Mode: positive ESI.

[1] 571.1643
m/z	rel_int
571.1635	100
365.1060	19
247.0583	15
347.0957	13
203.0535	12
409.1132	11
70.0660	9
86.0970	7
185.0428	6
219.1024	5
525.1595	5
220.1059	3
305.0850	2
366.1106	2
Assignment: Precursor loses CH2O2 to 525.1595, C6H10O5 to 409.1132, C12H20O10 to 247.0583. By mass alone: 86.0970 C5H12N+, 70.0660 C4H8N+. Possible markers: 86.0970 (leucine or isoleucine immonium), 70.0660 (proline immonium). Candidate ion formulas, none certain: C21H35N2O12S2+ (score 0.12, explains 97%). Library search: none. tR 412 s.

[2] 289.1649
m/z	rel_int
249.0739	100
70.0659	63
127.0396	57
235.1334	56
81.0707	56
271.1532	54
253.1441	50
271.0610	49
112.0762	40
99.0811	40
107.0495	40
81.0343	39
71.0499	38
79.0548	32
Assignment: Precursor loses 2 H2O to 253.1441, 3 H2O to 235.1334. By mass alone: 127.0396 C6H7O3+, 112.0762 C6H10NO+, 99.0811 C6H11O+, 81.0707 C6H9+, 81.0343 C5H5O+, 79.0548 C6H7+, 71.0499 C4H7O+, 70.0659 C4H8N+. Possible markers: 70.0659 (proline immonium). Formula: undetermined. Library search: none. tR 412 s.

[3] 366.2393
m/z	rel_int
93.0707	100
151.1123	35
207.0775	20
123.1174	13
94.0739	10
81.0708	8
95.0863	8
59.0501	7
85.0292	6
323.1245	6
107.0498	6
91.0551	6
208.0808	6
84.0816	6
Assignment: Candidate ion formulas, none certain: C19H32N3O4+ (score 0.65, explains 73%). Top candidate: [M+H]+ of C19H31N3O4. If C19H32N3O4+: fragment formulas: 207.0775 C10H11N2O3+, 151.1123 C10H15O+, 123.1174 C9H15+, 107.0498 C7H7O+, 95.0863 C7H11+, 93.0707 C7H9+, 91.0551 C7H7+, 85.0292 C4H5O2+, 84.0816 C5H10N+, 81.0708 C6H9+, 59.0501 C3H7O+. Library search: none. tR 412 s.

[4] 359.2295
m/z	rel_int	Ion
70.0660	100	C4H8N+
247.1119	59
86.0972	21	C5H12N+
72.0816	21	C4H10N+
127.0395	17	C6H7O3+
85.0291	12	C4H5O2+
145.0498	12	C6H9O4+
231.0504	10
97.0291	10	C5H5O2+
131.0498	10	C9H7O+
211.1447	8	C11H19N2O2+
228.1364	7	C10H18N3O3+
249.0612	7
69.0344	6	C4H5O+
Assignment: C16H31N4O5+; most likely C16H30N4O5 as [M+H]+. No structure assigned. This scan alone may not settle the call. Estimated probability 0.88. tR 412 s.
Ranked candidates for C16H30N4O5 [M+H]+: Gln-Val-Leu, CC(C)CC(NC(=O)C(NC(=O)C(N)CCC(N)=O)C(C)C)C(=O)O, p=0.27; Gln-Val-Ile, CCC(C)C(NC(=O)C(NC(=O)C(N)CCC(N)=O)C(C)C)C(=O)O, p=0.10; none of these, p=0.63

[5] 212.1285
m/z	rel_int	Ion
185.0715	100
194.0277	77
88.0764	41	C4H10NO+
194.0816	36
70.0660	34	C4H8N+
98.0609	31	C5H8NO+
86.0972	28	C5H12N+
212.1273	27	C11H18NO3+ (precursor)
99.0448	26	C5H7O2+
195.1151	24
91.0550	23	C7H7+
72.0816	19	C4H10N+
135.0809	18	C9H11O+ (loss of C2H7NO2)
177.1042	18
Assignment: Ion formula probably C11H18NO3+. Estimated probability 0.82. tR 412 s.

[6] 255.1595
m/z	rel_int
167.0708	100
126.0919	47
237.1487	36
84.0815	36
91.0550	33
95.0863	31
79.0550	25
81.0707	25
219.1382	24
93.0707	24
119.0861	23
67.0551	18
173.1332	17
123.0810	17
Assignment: Precursor loses H2O to 237.1487, 2 H2O to 219.1382. By mass alone: 123.0810 C8H11O+, 119.0861 C9H11+, 95.0863 C7H11+, 93.0707 C7H9+, 91.0550 C7H7+, 84.0815 C5H10N+, 81.0707 C6H9+, 79.0550 C6H7+, 67.0551 C5H7+. Possible markers: 91.0550 (benzyl or tropylium), 84.0815 (lysine or pipecolate immonium). Formula: undetermined. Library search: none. tR 413 s.

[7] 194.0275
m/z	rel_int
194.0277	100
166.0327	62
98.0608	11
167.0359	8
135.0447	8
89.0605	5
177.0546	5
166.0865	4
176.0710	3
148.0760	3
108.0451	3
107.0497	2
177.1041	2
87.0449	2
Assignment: Precursor loses CO to 166.0327. Candidate ion formulas, none certain: C9H8NO2S+ (score 0.90, explains 50%). If C9H8NO2S+: fragment formulas: 166.0327 C8H8NOS+, 135.0447 C8H7O2+, 108.0451 C6H6NO+. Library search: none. tR 414 s.

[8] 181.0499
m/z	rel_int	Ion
181.0501	100	C9H9O4+ (precursor)
163.1236	15
136.0761	14
121.0652	14
164.0708	13
65.0395	12	C5H5+
93.0706	12	C7H9+ (loss of C2O4)
163.0868	11
121.1017	9
85.0291	9	C4H5O2+ (loss of C5H4O2)
91.0550	9	C7H7+ (loss of C2H2O4)
111.0449	8	C6H7O2+ (loss of C3H2O2)
97.0655	7	C6H9O+ (loss of C3O3)
166.0631	7
Assignment: Ion formula probably C9H9O4+. Estimated probability 0.88. tR 414 s.
Ranked candidates for C9H10O5 [M+H-H2O]+: Syringic acid, COc1cc(C(=O)O)cc(OC)c1O, p=0.15; none of these, p=0.85

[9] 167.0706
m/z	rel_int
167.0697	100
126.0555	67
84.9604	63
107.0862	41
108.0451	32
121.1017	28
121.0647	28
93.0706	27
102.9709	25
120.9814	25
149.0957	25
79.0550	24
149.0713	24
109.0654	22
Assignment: C9H11O3+; most likely C9H10O3 as [M+H]+. No structure assigned. Much of the strong signal is not assigned to this ion. tR 414 s.

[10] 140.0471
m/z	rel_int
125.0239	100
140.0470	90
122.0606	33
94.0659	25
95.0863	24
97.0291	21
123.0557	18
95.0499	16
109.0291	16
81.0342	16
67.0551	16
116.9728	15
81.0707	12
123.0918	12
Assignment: By mass alone: 125.0239 C6H5O3+, 109.0291 C6H5O2+, 97.0291 C5H5O2+, 95.0499 C6H7O+, 81.0342 C5H5O+, 67.0551 C5H7+. Formula: undetermined. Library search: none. tR 414 s.

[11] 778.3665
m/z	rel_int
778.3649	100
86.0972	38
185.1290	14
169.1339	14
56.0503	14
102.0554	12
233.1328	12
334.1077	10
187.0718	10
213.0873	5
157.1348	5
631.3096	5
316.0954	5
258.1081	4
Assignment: By mass alone: 157.1348 C8H17N2O+, 102.0554 C4H8NO2+, 86.0972 C5H12N+, 56.0503 C3H6N+. Possible markers: 86.0972 (leucine or isoleucine immonium). Formula: undetermined. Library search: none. tR 415 s.

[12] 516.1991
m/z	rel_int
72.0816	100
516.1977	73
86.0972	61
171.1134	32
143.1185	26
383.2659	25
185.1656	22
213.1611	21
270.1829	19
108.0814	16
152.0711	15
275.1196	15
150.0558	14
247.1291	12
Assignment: By mass alone: 171.1134 C8H15N2O2+, 152.0711 C8H10NO2+, 143.1185 C7H15N2O+, 108.0814 C7H10N+, 86.0972 C5H12N+, 72.0816 C4H10N+. Possible markers: 86.0972 (leucine or isoleucine immonium). Candidate ion formulas, none certain: C25H30N3O9+ (score 0.16, explains 80%). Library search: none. tR 415 s.

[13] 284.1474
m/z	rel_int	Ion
284.1477	100	C12H23NNaO5+ (precursor)
127.0396	13	C6H7O3+
85.0292	11	C4H5O2+
105.0189	9	C3H5O4+
145.0500	8	C6H9O4+
97.0292	7	C5H5O2+
107.0498	7	C7H7O+
231.0507	5
207.0921	5
109.0290	4	C6H5O2+
179.0490	4
69.0343	4	C4H5O+
87.0084	4	C3H3O3+
159.0292	3	C6H7O5+
Assignment: Ion formula probably C12H23NNaO5+. This ion alone may not settle the call. Estimated probability 0.61. tR 416 s.

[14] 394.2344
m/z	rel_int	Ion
86.0972	100	C5H12N+
72.0816	56	C4H10N+
213.1603	52	C11H21N2O2+
185.1654	45	C10H21N2O+
70.0660	30	C4H8N+
107.0498	23	C7H7O+
288.2040	9
175.1194	8
214.1635	8
87.1005	7
182.0819	6	C9H12NO3+
186.1691	6
271.1770	6
229.1555	6	C11H21N2O3+
Assignment: Tentatively Val-Leu-Tyr, CC(C)CC(NC(=O)C(N)C(C)C)C(=O)NC(Cc1ccc(O)cc1)C(=O)O or a related isomer (C20H31N3O5, [M+H]+). Likely class: Polypeptides. Estimated probability 0.52. tR 416 s.

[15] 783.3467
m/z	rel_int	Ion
110.0719	100	C5H8N3+
783.3472	46	C32H51N10O11S+ (precursor)
611.2628	30	C25H39N8O8S+
367.1371	28
349.1266	16
612.2652	10
498.1786	8
350.1079	8
156.0773	5	C6H10N3O2+
368.1402	5
111.0753	4
322.1148	4
70.0660	4
269.1075	4
Assignment: Ion formula probably C32H51N10O11S+. Estimated probability 0.79. tR 417 s.

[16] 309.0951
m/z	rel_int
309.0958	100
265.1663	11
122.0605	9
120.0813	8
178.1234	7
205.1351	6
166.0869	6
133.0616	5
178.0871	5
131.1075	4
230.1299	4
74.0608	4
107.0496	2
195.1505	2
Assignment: By mass alone: 131.1075 C7H15O2+, 122.0605 C7H8NO+, 120.0813 C8H10N+, 107.0496 C7H7O+, 74.0608 C3H8NO+. Possible markers: 120.0813 (phenylalanine immonium). Formula: undetermined. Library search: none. tR 417 s.

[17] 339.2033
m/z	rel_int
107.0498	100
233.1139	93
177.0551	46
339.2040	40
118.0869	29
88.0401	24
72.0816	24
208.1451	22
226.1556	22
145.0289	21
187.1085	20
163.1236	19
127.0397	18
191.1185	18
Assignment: By mass alone: 163.1236 C10H15N2+, 127.0397 C6H7O3+, 118.0869 C5H12NO2+, 107.0498 C7H7O+, 88.0401 C3H6NO2+, 72.0816 C4H10N+. Formula: undetermined. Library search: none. tR 418 s.

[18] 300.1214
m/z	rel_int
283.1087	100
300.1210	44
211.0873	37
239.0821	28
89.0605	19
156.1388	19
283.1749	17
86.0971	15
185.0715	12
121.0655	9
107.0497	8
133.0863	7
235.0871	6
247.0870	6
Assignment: Ion formula probably C12H23KNO5+. This ion alone may not settle the call. Much of the strong signal is not assigned to this ion. tR 418 s.

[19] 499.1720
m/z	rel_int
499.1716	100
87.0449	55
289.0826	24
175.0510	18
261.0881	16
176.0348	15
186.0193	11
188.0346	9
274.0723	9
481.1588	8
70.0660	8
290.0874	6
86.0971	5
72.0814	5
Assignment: By mass alone: 87.0449 C4H7O2+, 86.0971 C5H12N+, 72.0814 C4H10N+, 70.0660 C4H8N+. Formula: undetermined. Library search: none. tR 418 s.

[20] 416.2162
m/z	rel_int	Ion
86.0972	100	C5H12N+
70.0660	70	C4H8N+
416.2174	67	C20H31N3NaO5+ (precursor)
371.2292	51
72.0817	49	C4H10N+
173.0925	27	C7H13N2O3+
133.0867	21
89.0603	20
253.1531	15	C11H22N2NaO3+
107.0498	10	C7H7O+
230.1572	9
137.0600	7	C8H9O2+
84.0813	7	C5H10N+
286.1386	7	C10H21N3NaO5+
Assignment: Tentatively Val-Leu-Tyr, CC(C)CC(NC(=O)C(N)C(C)C)C(=O)NC(Cc1ccc(O)cc1)C(=O)O or a related isomer (C20H31N3O5, [M+Na]+). This ion alone may not settle the call. Estimated probability 0.51. tR 418 s.

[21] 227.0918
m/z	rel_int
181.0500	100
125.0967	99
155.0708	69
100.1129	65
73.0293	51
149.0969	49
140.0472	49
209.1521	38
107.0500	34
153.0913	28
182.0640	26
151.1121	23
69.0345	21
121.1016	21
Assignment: Precursor loses C2H6O to 181.0500, C2H2O3 to 153.0913. By mass alone: 155.0708 C8H11O3+, 151.1121 C10H15O+, 149.0969 C10H13O+, 125.0967 C8H13O+, 121.1016 C9H13+, 107.0500 C7H7O+, 73.0293 C3H5O2+. Formula: undetermined. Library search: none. tR 419 s.

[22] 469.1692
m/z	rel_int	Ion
469.1696	100	C20H30NaO11+ (precursor)
232.0713	19	C11H13NaO4+•
185.0429	6	C6H10NaO5+
113.0216	4	C3H6NaO3+
233.0754	4
259.0795	4	C9H16NaO7+
438.1512	4	C19H27NaO10+•
201.0378	3	C6H10NaO6+
95.0112	2	C3H4NaO2+
275.0899	2	C13H16NaO5+
439.1576	2
217.0474	2	C10H10NaO4+
83.0112	2	C2H4NaO2+
96.0191	1
Assignment: Tentatively COc1cc(C=CCO)cc(OC)c1OC(CO)COC1OC(CO)C(O)C(O)C1O or a related isomer (C20H30O11, [M+Na]+). Estimated probability 0.65. tR 419 s.
Ranked candidates for C20H30O11 [M+Na]+: COc1cc(C=CCO)cc(OC)c1OC(CO)COC1OC(CO)C(O)C(O)C1O, p=0.65; none of these, p=0.35

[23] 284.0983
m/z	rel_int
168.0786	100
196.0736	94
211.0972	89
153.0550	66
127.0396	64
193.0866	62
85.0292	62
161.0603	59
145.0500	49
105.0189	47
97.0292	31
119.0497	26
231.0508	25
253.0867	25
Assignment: The ion is C9H18NO9+. This scan alone may not settle the call. tR 419 s.

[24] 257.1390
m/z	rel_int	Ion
137.0602	100	C8H9O2+
133.0654	54	C9H9O+
165.0916	28	C10H13O2+ (loss of C3H8O3)
105.0705	23	C8H9+
138.0638	10
183.1032	8	C10H15O3+ (loss of C3H6O2)
134.0688	7
57.0345	7	C3H5O+
163.0757	6	C10H11O2+ (loss of C3H10O3)
229.0982	4
75.0448	4
175.0756	3
166.0948	3
107.0494	3
Assignment: Tentatively 2-[4-(3-Hydroxypropyl)-2-methoxyphenoxy]-1,3-propanediol, COc1cc(CCCO)ccc1OC(CO)CO (C13H20O5, [M+H]+). Likely class: Phenol ethers. Estimated probability 0.64. tR 419 s.
Ranked candidates for C13H20O5 [M+H]+: 2-[4-(3-Hydroxypropyl)-2-methoxyphenoxy]-1,3-propanediol, COc1cc(CCCO)ccc1OC(CO)CO, p=0.64; none of these, p=0.36

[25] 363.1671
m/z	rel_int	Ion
363.1674	100	C17H23N4O5+ (precursor)
70.0660	72	C4H8N+
117.0705	43	C9H9+
263.1399	17	C14H19N2O3+
188.0711	10	C11H10NO2+
71.0500	10	C4H7O+
145.0653	9	C10H9O+
199.1084	7	C9H15N2O3+
286.1075	7
171.1134	7	C8H15N2O2+
202.1078	6	C9H16NO4+
74.0609	6	C3H8NO+
304.1184	6
141.0665	6	C6H9N2O2+
Assignment: C17H23N4O5+; most likely C17H22N4O5 as [M+H]+. No structure assigned. Estimated probability 0.78. tR 420 s.

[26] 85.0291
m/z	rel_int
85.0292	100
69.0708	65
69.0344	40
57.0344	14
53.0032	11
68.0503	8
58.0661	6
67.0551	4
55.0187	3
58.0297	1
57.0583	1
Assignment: Ion formula probably C4H5O2+. tR 420 s.

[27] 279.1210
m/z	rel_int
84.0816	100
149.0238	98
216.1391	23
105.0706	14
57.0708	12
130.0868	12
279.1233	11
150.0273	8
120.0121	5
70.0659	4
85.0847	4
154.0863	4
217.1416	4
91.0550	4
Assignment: By mass alone: 130.0868 C6H12NO2+, 105.0706 C8H9+, 84.0816 C5H10N+. Possible markers: 84.0816 (lysine or pipecolate immonium). Formula: undetermined. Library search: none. tR 421 s.

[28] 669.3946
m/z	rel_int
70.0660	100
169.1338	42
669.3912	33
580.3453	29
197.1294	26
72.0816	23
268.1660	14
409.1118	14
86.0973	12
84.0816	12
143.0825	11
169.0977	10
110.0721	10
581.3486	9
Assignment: By mass alone: 169.0977 C8H13N2O2+, 143.0825 C6H11N2O2+, 110.0721 C5H8N3+, 86.0973 C5H12N+, 84.0816 C5H10N+, 72.0816 C4H10N+, 70.0660 C4H8N+. Possible markers: 70.0660 (proline immonium). Formula: undetermined. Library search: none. tR 421 s.

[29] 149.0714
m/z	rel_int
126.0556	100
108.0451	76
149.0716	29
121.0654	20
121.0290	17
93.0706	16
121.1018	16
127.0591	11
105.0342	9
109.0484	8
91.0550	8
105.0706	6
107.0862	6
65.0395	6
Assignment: Ion formula probably C8H9N2O+. tR 422 s.

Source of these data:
Source: Cyrtopodium glutiniferum
Instrument: Q Exactive Plus
Preparation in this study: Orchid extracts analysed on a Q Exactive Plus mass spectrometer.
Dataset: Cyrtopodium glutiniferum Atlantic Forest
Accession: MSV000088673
